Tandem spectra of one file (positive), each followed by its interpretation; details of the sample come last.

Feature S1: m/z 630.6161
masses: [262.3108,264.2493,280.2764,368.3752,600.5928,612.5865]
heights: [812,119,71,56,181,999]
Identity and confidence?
Ion formula C42H80NO2+; adduct and structure open. A better scan would help confirm this. Much of the strong signal is not assigned to this ion. RT = 24.4 min

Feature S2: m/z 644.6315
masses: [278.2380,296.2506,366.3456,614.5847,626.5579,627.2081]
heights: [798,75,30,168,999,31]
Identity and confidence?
Ion formula C43H82NO2+; adduct and structure open. A better scan would help confirm this. Much of the strong signal is not assigned to this ion. RT = 24.5 min

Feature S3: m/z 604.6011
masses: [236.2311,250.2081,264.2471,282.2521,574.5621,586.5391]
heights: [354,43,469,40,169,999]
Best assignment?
Ion formula probably C40H78NO2+. Much of the strong signal is not assigned to this ion. RT = 24.5 min

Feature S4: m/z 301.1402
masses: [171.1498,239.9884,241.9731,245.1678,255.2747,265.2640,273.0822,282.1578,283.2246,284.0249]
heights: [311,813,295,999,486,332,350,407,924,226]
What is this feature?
Ion formula probably C16H22NaO4+. A better scan would help confirm this. RT = 24.3 min

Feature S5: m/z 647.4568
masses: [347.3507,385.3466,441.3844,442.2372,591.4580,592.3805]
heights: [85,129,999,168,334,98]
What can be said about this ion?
Tentatively Irgafos 168, CC(C)(C)c1ccc(OP(Oc2ccc(C(C)(C)C)cc2C(C)(C)C)Oc2ccc(C(C)(C)C)cc2C(C)(C)C)c(C(C)(C)C)c1 (C42H63O3P, [M+H]+). Likely class: Benzene and substituted derivatives. A better scan would help confirm this. Estimated probability 0.53. RT = 24.4 min.
Chance of each structure for C42H63O3P [M+H]+: Irgafos 168, CC(C)(C)c1ccc(OP(Oc2ccc(C(C)(C)C)cc2C(C)(C)C)Oc2ccc(C(C)(C)C)cc2C(C)(C)C)c(C(C)(C)C)c1: 53% | tris(3,5-ditert-butylphenyl) phosphite, CC(C)(C)c1cc(OP(Oc2cc(C(C)(C)C)cc(C(C)(C)C)c2)Oc2cc(C(C)(C)C)cc(C(C)(C)C)c2)cc(C(C)(C)C)c1: 3% | not listed: 44%

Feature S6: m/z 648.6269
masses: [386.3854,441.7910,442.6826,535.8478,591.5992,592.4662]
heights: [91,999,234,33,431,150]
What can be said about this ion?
Reads as inorganic or metal-containing ion. Estimated probability 0.65. RT = 24.4 min

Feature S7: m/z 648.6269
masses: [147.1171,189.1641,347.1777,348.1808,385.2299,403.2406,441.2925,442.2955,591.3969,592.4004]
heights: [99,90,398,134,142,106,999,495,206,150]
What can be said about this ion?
Ion formula C42H82NO3+; adduct and structure open. A better scan would help confirm this. RT = 24.4 min

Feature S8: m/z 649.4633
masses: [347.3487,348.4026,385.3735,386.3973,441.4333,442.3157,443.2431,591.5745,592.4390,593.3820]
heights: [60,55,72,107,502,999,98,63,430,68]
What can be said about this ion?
Ion formula probably C42H64O3P+. What was isolated is the M+2 isotope of that ion. RT = 24.6 min

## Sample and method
Species: Homo sapiens
Material: plasma
Method: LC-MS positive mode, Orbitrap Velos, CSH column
Extract: modified Folch chloroform/methanol
Study: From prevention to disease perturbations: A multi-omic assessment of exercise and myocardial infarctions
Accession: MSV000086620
